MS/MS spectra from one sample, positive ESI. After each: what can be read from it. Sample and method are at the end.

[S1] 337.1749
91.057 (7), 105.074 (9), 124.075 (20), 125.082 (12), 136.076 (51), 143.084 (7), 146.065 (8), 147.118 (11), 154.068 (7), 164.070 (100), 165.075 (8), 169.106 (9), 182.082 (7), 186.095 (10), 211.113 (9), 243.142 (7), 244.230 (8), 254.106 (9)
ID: Tentative composition C17H25N2O5+. A better scan would help confirm this. Confidence 0.70. Elutes at 2.1 min.
Peak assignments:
- 211.113 C15H15O+
- 182.082 C9H12NO3+
- 164.070 C9H10NO2+
- 147.118 C11H15+
- 143.084 C11H11+
- 136.076 C8H10NO+
- 124.075 C7H10NO+

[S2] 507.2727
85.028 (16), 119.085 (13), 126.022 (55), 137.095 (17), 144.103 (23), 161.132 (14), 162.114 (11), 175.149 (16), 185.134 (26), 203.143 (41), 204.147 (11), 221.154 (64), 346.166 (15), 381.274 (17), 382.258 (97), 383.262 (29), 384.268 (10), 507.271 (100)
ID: Tentative composition C23H43N2O8S+. Confidence 0.51. Elutes at 2.2 min.
Peak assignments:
- 507.271 C23H43N2O8S+ precursor
- 382.258 C21H36NO5+
- 381.274 C21H37N2O4+
- 346.166 C16H28NO5S+
- 221.154 C14H21O2+
- 203.143 C14H19O+
- 185.134 C14H17+
- 175.149 C13H19+
- 162.114 C7H16NO3+
- 161.132 C12H17+
- 144.103 C7H14NO2+
- 137.095 C9H13O+
- 126.022 C2H8NO3S+
- 119.085 C9H11+
- 85.028 C4H5O2+

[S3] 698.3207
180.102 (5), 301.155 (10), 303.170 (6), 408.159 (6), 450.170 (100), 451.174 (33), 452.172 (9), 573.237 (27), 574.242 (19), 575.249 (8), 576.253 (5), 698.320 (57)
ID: Likely formula C35H47N5O8S ([M+H]+, ion C35H48N5O8S+). Confidence 0.74. Elutes at 2.2 min.
Peak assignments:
- 698.320 C35H48N5O8S+ precursor
- 180.102 C10H14NO2+
Candidates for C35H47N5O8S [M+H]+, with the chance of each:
- C=CC1=C(C)C(Cc2[nH]c(Cc3[nH]c(CC4NC(=O)C(CC)=C4C)c(C)c3CCC(=O)O)c(CCC(=O)NCCS(=O)(=O)O)c2C)NC1=O (in silico), p=0.15
- other, p=0.85

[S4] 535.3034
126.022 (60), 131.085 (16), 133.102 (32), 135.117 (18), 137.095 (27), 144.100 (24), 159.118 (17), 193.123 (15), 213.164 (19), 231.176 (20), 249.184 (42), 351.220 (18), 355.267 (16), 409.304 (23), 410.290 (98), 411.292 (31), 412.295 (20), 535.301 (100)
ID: Likely formula C25H46N2O8S ([M+H]+, ion C25H47N2O8S+). A better scan would help confirm this. Confidence 0.76. Elutes at 2.3 min.
Peak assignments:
- 535.301 C25H47N2O8S+ precursor
- 410.290 C23H40NO5+
- 249.184 C16H25O2+
- 231.176 C16H23O+
- 213.164 C16H21+
- 193.123 C12H17O2+
- 159.118 C12H15+
- 135.117 C10H15+
- 133.102 C10H13+
- 131.085 C10H11+
- 126.022 C2H8NO3S+
Candidates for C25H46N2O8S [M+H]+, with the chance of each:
- C[N+](C)(C)CC(CC(=O)[O-])OC(=O)CCCCCCCC=CCCCCCC(=O)NCCS(=O)(=O)O (in silico), p=0.16
- other, p=0.84

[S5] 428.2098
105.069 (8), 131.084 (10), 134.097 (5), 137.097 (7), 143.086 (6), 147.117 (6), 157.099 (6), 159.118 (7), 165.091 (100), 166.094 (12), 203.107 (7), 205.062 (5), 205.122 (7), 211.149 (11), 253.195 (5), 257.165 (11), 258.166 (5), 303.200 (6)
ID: Likely formula C21H33NO6S ([M+H]+, ion C21H34NO6S+). Confidence 0.78. Elutes at 2.3 min.
Peak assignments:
- 303.200 C16H31O3S+
- 253.195 C19H25+
- 211.149 C16H19+
- 205.122 C13H17O2+
- 203.107 C13H15O2+
- 165.091 C10H13O2+
- 159.118 C12H15+
- 147.117 C11H15+
- 143.086 C11H11+
- 137.097 C9H13O+
- 134.097 C9H12N+
- 131.084 C10H11+
- 105.069 C8H9+
Candidates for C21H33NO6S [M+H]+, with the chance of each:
- Cc1c(C)c2c(c(C)c1O)CCC(C)(CCCC(C)C(=O)NCCS(=O)(=O)O)O2 (in silico), p=0.20
- other, p=0.80

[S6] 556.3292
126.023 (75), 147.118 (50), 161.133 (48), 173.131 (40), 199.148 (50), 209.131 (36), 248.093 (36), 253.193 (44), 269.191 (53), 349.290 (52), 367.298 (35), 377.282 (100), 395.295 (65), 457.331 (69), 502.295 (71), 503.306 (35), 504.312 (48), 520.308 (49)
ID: Likely formula C29H49NO7S ([M+H]+, ion C29H50NO7S+). Likely class: Steroids and steroid derivatives. Confidence 0.72. Elutes at 2.3 min.
Peak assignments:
- 520.308 C29H46NO5S+ loss of 2 H2O
- 503.306 C26H47O7S+ loss of C3H3N
- 457.331 C29H45O4+ loss of H5NO3S
- 377.282 C27H37O+
- 367.298 C26H39O+
- 269.191 C19H25O+
- 253.193 C19H25+
- 209.131 C16H17+
- 199.148 C15H19+
- 161.133 C12H17+
- 147.118 C11H15+
- 126.023 C2H8NO3S+
Candidates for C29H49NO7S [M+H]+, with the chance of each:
- CC(=CCCC(C)C1CCC2C3C(O)C(O)C4CC(O)CCC4(C)C3CCC12C)C(=O)NCCS(=O)(=O)O (in silico), p=0.07
- CC(CCCC(C)C1CCC2C3C(O)CC4CC(O)CCC4(C)C3CC(=O)C12C)C(=O)NCCS(=O)(=O)O (in silico), p=0.03
- other, p=0.90

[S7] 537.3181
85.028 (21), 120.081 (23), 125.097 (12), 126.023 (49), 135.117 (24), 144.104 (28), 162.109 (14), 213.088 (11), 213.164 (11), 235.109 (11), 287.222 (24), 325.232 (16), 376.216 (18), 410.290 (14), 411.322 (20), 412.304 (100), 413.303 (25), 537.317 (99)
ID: Likely formula C25H48N2O8S ([M+H]+, ion C25H49N2O8S+). Likely class: Fatty Acyls. Confidence 0.88. Elutes at 2.3 min.
Peak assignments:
- 537.317 C25H49N2O8S+ precursor
- 413.303 C22H41N2O5+
- 412.304 C23H42NO5+
- 411.322 C23H43N2O4+
- 410.290 C23H40NO5+
- 376.216 C18H34NO5S+
- 287.222 C16H31O4+
- 213.164 C16H21+
- 213.088 C9H13N2O4+
- 135.117 C10H15+
- 126.023 C2H8NO3S+
- 125.097 C8H13O+
- 120.081 C8H10N+
- 85.028 C4H5O2+
Candidates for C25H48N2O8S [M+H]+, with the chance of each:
- C[N+](C)(C)CC(CC(=O)[O-])OC(=O)CCCCCCCCCCCCCCC(=O)NCCS(=O)(=O)O (in silico), p=0.22
- other, p=0.78

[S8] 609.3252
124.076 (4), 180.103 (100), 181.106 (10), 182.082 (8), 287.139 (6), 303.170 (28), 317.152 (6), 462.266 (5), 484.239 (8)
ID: Likely formula C33H44N4O7 ([M+H]+, ion C33H45N4O7+). Likely class: Tetrapyrroles and derivatives. Confidence 0.84. Elutes at 2.3 min.
Peak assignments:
- 462.266 C29H36NO4+
- 303.170 C17H23N2O3+
- 287.139 C16H19N2O3+
- 182.082 C9H12NO3+
- 180.103 C10H14NO2+
- 124.076 C7H10NO+
Candidates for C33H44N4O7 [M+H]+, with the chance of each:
- CCC1=C(C)C(Cc2[nH]c(Cc3[nH]c(CC4NC(=O)C(C)=C4CCO)c(C)c3CCC(=O)O)c(CCC(=O)O)c2C)NC1=O, p=0.30
- CC=C1C(=O)NC(Cc2[nH]c(Cc3[nH]c(=CC4NC(=O)C(C)C4CC)c(=CO)c3CCC(=O)O)c(CCC(=O)O)c2C)C1C, p=0.04
- CCC1C(=O)NC(Cc2[nH]c(Cc3[nH]c(C=C4NC(=O)C(C)C4CC)c(C)c3CCC(=O)O)c(CCC(=O)O)c2C)C1=CO, p=0.04
- other, p=0.62

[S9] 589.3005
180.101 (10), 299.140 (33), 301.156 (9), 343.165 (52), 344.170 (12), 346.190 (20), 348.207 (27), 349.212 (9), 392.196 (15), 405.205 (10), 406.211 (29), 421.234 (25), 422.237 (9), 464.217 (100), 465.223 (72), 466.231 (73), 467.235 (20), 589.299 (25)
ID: Likely formula C33H40N4O6 ([M+H]+, ion C33H41N4O6+). Likely class: Tetrapyrroles and derivatives. Confidence 0.85. Elutes at 2.4 min.
Peak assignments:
- 589.299 C33H41N4O6+ precursor
- 466.231 C26H32N3O5+
- 464.217 C26H30N3O5+
- 421.234 C22H33N2O6+
- 392.196 C23H26N3O3+
- 348.207 C22H26N3O+
- 301.156 C17H21N2O3+
- 299.140 C17H19N2O3+
Candidates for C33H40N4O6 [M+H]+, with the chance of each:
- CC=C1C(=CC2=NC(=Cc3[nH]c(CC4NC(=O)C(CC)=C4C)c(C)c3CCC(=O)O)C(CCC(=O)O)=C2C)NC(=O)C1C (in silico), p=0.13
- other, p=0.87

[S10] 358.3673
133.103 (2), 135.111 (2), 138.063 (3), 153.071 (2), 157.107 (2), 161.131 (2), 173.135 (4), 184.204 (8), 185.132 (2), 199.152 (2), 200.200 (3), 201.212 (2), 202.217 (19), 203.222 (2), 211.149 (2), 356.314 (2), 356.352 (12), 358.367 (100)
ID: Tentative composition C22H48NO2+. Elutes at 2.4 min.

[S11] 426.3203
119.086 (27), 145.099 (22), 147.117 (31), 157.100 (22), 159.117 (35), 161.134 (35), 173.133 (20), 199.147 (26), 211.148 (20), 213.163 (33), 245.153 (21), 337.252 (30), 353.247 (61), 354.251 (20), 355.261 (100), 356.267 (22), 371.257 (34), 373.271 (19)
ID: Tentatively Muricholic acid, CC(CCC(=O)O)C1CCC2C3C(O)C(O)C4CC(O)CCC4(C)C3CCC12C (C24H40O5, [M+NH4]+). Likely class: Steroids and steroid derivatives. Confidence 0.58. Elutes at 2.5 min.
Peak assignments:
- 355.261 C24H35O2+ loss of H9NO3
- 337.252 C24H33O+ loss of H11NO4
- 213.163 C16H21+
- 211.148 C16H19+
- 199.147 C15H19+
- 173.133 C13H17+
- 161.134 C12H17+
- 159.117 C12H15+
- 147.117 C11H15+
- 119.086 C9H11+
Candidates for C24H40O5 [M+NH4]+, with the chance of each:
- Muricholic acid, CC(CCC(=O)O)C1CCC2C3C(O)C(O)C4CC(O)CCC4(C)C3CCC12C, p=0.58
- 1beta,3alpha,7alpha-Trihydroxy-5beta-cholan-24-oic Acid, CC(CCC(=O)O)C1CCC2C3C(O)CC4CC(O)CC(O)C4(C)C3CCC12C, p=0.05
- avicholic acid, CC(CCC(=O)O)C1C(O)CC2C3C(O)CC4CC(O)CCC4(C)C3CCC21C, p=0.05
- other, p=0.32

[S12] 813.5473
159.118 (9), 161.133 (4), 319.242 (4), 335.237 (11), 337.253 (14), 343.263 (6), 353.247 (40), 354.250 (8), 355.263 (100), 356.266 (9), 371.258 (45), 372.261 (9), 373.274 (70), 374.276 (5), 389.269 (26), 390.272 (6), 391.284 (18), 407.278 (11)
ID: Tentative composition C48H77O10+. A better scan would help confirm this. Confidence 0.87. Elutes at 2.6 min.
Peak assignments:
- 407.278 C24H39O5+
- 391.284 C24H39O4+
- 389.269 C24H37O4+
- 373.274 C24H37O3+
- 371.258 C24H35O3+
- 355.263 C24H35O2+
- 353.247 C24H33O2+
- 343.263 C23H35O2+
- 337.253 C24H33O+
- 335.237 C24H31O+
- 319.242 C24H31+
- 161.133 C12H17+
- 159.118 C12H15+
Candidates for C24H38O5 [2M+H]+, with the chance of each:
- CC(CCC(=O)O)C1CCC2C3C(O)C(=O)C4CC(O)CCC4(C)C3CCC12C, p=0.11
- other, p=0.89

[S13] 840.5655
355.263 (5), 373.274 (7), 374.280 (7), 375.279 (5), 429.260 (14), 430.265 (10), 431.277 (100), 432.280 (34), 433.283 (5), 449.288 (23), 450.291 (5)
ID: Tentative composition C48H80NaO10+. What was isolated is the M+1 isotope of that ion. Confidence 0.89. Elutes at 2.6 min.

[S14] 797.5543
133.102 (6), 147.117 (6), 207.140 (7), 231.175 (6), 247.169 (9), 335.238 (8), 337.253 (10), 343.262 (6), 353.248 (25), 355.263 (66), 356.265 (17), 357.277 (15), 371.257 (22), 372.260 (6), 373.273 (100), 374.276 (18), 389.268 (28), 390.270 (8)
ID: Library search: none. No confident formula. Fragments with one fitting formula: 147.117 C11H15+, 133.102 C10H13+. Elutes at 2.7 min.

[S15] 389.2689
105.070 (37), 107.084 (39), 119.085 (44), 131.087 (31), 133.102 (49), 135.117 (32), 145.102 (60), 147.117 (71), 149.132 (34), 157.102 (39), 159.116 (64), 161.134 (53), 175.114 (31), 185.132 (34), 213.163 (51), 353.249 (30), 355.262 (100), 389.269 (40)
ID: Composition C24H37O4+; not identified further. Likely class: Steroids and steroid derivatives. Confidence 1.00. Elutes at 2.7 min.
Peak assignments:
- 389.269 C24H37O4+ precursor
- 353.249 C24H33O2+ loss of 2 H2O
- 213.163 C16H21+
- 185.132 C14H17+
- 175.114 C12H15O+
- 161.134 C12H17+
- 159.116 C12H15+
- 157.102 C12H13+
- 149.132 C11H17+
- 147.117 C11H15+
- 145.102 C11H13+
- 135.117 C10H15+
- 133.102 C10H13+
- 131.087 C10H11+
- 119.085 C9H11+
- 107.084 C8H11+
- 105.070 C8H9+

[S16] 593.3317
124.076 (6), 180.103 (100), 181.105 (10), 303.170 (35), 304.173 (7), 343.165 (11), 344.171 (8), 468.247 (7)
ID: Tentatively Urobilinogen, CCC1=C(C)C(Cc2[nH]c(Cc3[nH]c(CC4NC(=O)C(C)=C4CC)c(C)c3CCC(=O)O)c(CCC(=O)O)c2C)NC1=O (C33H44N4O6, [M+H]+). Likely class: Tetrapyrroles and derivatives. Confidence 0.69. Elutes at 2.7 min.
Peak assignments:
- 468.247 C26H34N3O5+
- 303.170 C17H23N2O3+
- 180.103 C10H14NO2+
- 124.076 C7H10NO+
Candidates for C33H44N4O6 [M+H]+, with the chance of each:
- Urobilinogen, CCC1=C(C)C(Cc2[nH]c(Cc3[nH]c(CC4NC(=O)C(C)=C4CC)c(C)c3CCC(=O)O)c(CCC(=O)O)c2C)NC1=O, p=0.69
- CCC1=C(C)C(Cc2[nH]c(Cc3[nH]c(CC4NC(=O)C(CC)=C4C)c(C)c3CCC(=O)O)c(CCC(=O)O)c2C)NC1=O, p=0.06
- other, p=0.25

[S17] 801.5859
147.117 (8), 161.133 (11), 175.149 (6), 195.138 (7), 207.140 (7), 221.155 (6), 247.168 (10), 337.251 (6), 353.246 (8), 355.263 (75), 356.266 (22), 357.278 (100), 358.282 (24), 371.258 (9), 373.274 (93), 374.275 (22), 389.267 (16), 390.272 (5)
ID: Tentative composition C48H81O9+. A better scan would help confirm this. Confidence 0.73. Elutes at 2.7 min.
Peak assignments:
- 389.267 C24H37O4+
- 373.274 C24H37O3+
- 371.258 C24H35O3+
- 357.278 C24H37O2+
- 355.263 C24H35O2+
- 353.246 C24H33O2+
- 337.251 C24H33O+
- 247.168 C16H23O2+
- 221.155 C14H21O2+
- 207.140 C13H19O2+
- 195.138 C12H19O2+
- 175.149 C13H19+
- 161.133 C12H17+
- 147.117 C11H15+
Candidates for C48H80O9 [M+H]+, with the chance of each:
- CC(CCC(=O)O)C1CCC(C)C2C(O)CC3CC(OC(=O)CCC(C)C4CCC5C6C(O)CC7CC(O)CCC7(C)C6CC(O)C45C)CCC3(C)C2CC(O)C1, p=0.25
- other, p=0.75

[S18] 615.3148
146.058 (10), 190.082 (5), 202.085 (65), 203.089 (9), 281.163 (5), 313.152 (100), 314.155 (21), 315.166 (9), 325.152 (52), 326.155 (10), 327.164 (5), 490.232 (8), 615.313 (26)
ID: [M+Na]+ of C33H44N4O6, probably Urobilinogen, CCC1=C(C)C(Cc2[nH]c(Cc3[nH]c(CC4NC(=O)C(C)=C4CC)c(C)c3CCC(=O)O)c(CCC(=O)O)c2C)NC1=O. Likely class: Tetrapyrroles and derivatives. Confidence 0.71. Elutes at 2.7 min.
Peak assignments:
- 615.313 C33H44N4NaO6+ precursor
- 202.085 C10H13NNaO2+
- 146.058 C7H9NNaO+
Candidates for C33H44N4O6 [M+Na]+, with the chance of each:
- Urobilinogen, CCC1=C(C)C(Cc2[nH]c(Cc3[nH]c(CC4NC(=O)C(C)=C4CC)c(C)c3CCC(=O)O)c(CCC(=O)O)c2C)NC1=O, p=0.71
- CCC1=C(C)C(Cc2[nH]c(Cc3[nH]c(CC4NC(=O)C(CC)=C4C)c(C)c3CCC(=O)O)c(CCC(=O)O)c2C)NC1=O, p=0.08
- other, p=0.21

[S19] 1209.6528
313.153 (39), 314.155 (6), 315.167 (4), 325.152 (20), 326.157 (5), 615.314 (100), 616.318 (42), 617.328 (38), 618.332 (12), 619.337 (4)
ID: Tentative composition C66H88N8NaO12+. What was isolated is the M+2 isotope of that ion. Elutes at 2.8 min.

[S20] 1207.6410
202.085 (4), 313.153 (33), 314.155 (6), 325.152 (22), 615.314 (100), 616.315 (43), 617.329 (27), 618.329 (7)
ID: Composition C66H88N8NaO12+; not identified further. Some main peaks are unassigned, so the spectrum may be mixed. Elutes at 2.8 min.

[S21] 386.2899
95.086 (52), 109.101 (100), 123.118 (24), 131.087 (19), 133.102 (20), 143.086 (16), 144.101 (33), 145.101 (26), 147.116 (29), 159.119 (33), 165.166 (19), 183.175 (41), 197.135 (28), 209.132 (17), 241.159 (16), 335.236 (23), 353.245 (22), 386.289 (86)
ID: Tentative composition C21H40NO5+. Confidence 0.66. Elutes at 2.8 min.
Peak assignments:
- 386.289 C21H40NO5+ precursor
- 209.132 C16H17+
- 183.175 C12H23O+
- 165.166 C12H21+
- 159.119 C12H15+
- 147.116 C11H15+
- 145.101 C11H13+
- 144.101 C7H14NO2+
- 143.086 C11H11+
- 133.102 C10H13+
- 131.087 C10H11+
- 123.118 C9H15+
- 109.101 C8H13+
- 95.086 C7H11+

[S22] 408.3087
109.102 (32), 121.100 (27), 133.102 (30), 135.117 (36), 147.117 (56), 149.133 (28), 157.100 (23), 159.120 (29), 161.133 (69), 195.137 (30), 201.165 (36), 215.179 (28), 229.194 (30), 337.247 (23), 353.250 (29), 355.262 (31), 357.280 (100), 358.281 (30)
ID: Tentative composition C24H42NO4+. Likely class: Steroids and steroid derivatives. Confidence 0.73. Elutes at 2.8 min.
Peak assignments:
- 355.262 C24H35O2+ loss of 2 H2O + NH3
- 229.194 C17H25+
- 215.179 C16H23+
- 201.165 C15H21+
- 195.137 C12H19O2+
- 161.133 C12H17+
- 157.100 C12H13+
- 149.133 C11H17+
- 147.117 C11H15+
- 135.117 C10H15+
- 133.102 C10H13+
- 121.100 C9H13+
- 109.102 C8H13+
Candidates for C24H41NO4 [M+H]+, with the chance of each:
- CC(CCC(=O)O)C1CCC2C3C(O)CC4CC(ON)CCC4(C)C3CCC12C, p=0.09
- CC(CCC(=O)O)C1CCC2C3C(O)CC4CC(NO)CCC4(C)C3CCC12C (in silico), p=0.04
- other, p=0.87

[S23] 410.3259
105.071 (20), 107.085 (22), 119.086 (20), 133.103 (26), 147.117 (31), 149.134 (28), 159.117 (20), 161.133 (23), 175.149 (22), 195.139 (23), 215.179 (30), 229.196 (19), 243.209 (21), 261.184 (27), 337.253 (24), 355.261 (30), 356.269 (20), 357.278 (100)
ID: Likely Deoxycholic acid, CC(CCC(=O)O)C1CCC2C3CCC4CC(O)CCC4(C)C3CC(O)C12C or a close isomer (C24H40O4, [M+NH4]+). Likely class: Steroids and steroid derivatives. Confidence 0.84. Elutes at 2.9 min.
Peak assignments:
- 357.278 C24H37O2+ loss of 2 H2O + NH3
- 215.179 C16H23+
- 195.139 C12H19O2+
- 175.149 C13H19+
- 161.133 C12H17+
- 159.117 C12H15+
- 147.117 C11H15+
- 133.103 C10H13+
- 119.086 C9H11+
- 107.085 C8H11+
- 105.071 C8H9+
Candidates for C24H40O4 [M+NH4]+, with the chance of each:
- Deoxycholic acid, CC(CCC(=O)O)C1CCC2C3CCC4CC(O)CCC4(C)C3CC(O)C12C, p=0.28
- Hyodeoxycholic acid, CC(CCC(=O)O)C1CCC2C3CC(O)C4CC(O)CCC4(C)C3CCC12C, p=0.12
- ChenoDeoxyCholic acid, CC(CCC(=O)O)C1CCC2C3C(O)CC4CC(O)CCC4(C)C3CCC12C, p=0.08
- 3beta,4beta-Dihydroxy-5beta-cholan-24-oic acid, CC(CCC(=O)O)C1CCC2C3CCC4C(O)C(O)CCC4(C)C3CCC12C, p=0.07
- CC(CCC(=O)O)C1CCC2C3CCC4CCC(O)C(O)C4(C)C3CCC12C, p=0.05
- other, p=0.40

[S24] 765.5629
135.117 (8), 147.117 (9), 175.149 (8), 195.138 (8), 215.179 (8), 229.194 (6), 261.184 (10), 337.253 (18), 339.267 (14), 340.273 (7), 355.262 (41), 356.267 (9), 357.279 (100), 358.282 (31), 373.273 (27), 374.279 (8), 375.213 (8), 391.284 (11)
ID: Tentative composition C48H77O7+. Confidence 0.76. Elutes at 2.9 min.
Peak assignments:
- 391.284 C24H39O4+
- 375.213 C29H27+
- 373.273 C24H37O3+
- 357.279 C24H37O2+
- 355.262 C24H35O2+
- 339.267 C24H35O+
- 337.253 C24H33O+
- 261.184 C17H25O2+
- 229.194 C17H25+
- 215.179 C16H23+
- 195.138 C12H19O2+
- 175.149 C13H19+
- 147.117 C11H15+
- 135.117 C10H15+

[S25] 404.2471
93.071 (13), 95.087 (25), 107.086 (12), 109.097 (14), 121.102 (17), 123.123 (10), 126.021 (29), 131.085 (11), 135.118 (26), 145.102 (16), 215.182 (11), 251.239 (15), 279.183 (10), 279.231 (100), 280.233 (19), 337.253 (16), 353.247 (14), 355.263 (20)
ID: Tentative composition C20H38NO5S+. Confidence 0.70. Elutes at 2.9 min.
Peak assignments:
- 279.231 C18H31O2+
- 251.239 C17H31O+
- 145.102 C11H13+
- 135.118 C10H15+
- 131.085 C10H11+
- 126.021 C2H8NO3S+
- 121.102 C9H13+
- 107.086 C8H11+
- 95.087 C7H11+
- 93.071 C7H9+

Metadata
Sample origin: Mus musculus
MS platform: impact
Study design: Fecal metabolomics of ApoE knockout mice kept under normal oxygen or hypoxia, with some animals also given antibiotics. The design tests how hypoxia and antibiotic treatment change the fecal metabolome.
Material: feces
Genotype: ApoE knockout
Data set: ApoE-Knockout Mice Hypoxia Antibiotics
